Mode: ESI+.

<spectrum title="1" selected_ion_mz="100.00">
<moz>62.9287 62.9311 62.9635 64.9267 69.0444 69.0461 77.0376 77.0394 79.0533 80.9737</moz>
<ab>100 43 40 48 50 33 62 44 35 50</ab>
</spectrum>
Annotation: Not annotated. RT 13.6 min.

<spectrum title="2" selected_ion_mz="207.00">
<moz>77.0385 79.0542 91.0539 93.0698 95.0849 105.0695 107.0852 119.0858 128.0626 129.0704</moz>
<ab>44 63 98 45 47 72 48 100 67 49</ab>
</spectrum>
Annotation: Not annotated. RT 13.6 min.

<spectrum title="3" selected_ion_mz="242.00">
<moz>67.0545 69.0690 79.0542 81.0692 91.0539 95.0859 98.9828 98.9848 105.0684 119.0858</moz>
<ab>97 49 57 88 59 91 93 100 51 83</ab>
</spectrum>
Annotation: No confident match or formula. RT 13.6 min.

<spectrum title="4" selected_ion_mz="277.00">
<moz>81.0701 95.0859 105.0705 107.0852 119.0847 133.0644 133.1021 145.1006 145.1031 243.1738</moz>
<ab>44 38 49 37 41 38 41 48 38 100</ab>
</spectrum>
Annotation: No confident match or formula. RT 13.6 min.

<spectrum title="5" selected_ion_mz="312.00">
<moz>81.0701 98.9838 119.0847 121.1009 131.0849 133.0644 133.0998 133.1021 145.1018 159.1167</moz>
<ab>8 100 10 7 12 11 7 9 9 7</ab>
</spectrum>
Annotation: Small ions: 81.0701 C6H9+. RT 13.6 min.

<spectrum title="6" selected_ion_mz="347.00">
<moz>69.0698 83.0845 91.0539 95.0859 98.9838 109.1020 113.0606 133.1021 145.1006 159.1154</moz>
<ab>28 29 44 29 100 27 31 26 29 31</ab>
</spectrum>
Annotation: Small ions: 95.0859 C7H11+, 91.0539 C7H7+, 69.0698 C5H9+. Often a marker: 91.0539 (benzyl or tropylium); isomers are possible. RT 13.6 min.

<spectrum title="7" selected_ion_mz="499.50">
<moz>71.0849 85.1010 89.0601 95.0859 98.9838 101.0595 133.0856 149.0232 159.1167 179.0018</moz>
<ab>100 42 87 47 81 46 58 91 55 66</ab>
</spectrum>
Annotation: Small ions: 101.0595 C5H9O2+, 95.0859 C7H11+, 89.0601 C4H9O2+, 85.1010 C6H13+. Often a marker: 89.0601 (polyethylene glycol unit); isomers are possible. RT 13.6 min.

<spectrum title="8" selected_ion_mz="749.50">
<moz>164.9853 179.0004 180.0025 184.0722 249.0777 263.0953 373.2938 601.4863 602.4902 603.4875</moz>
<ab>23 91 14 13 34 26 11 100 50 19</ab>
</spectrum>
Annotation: Unassigned. RT 13.6 min.

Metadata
Species named by the depositors: Water
Preparation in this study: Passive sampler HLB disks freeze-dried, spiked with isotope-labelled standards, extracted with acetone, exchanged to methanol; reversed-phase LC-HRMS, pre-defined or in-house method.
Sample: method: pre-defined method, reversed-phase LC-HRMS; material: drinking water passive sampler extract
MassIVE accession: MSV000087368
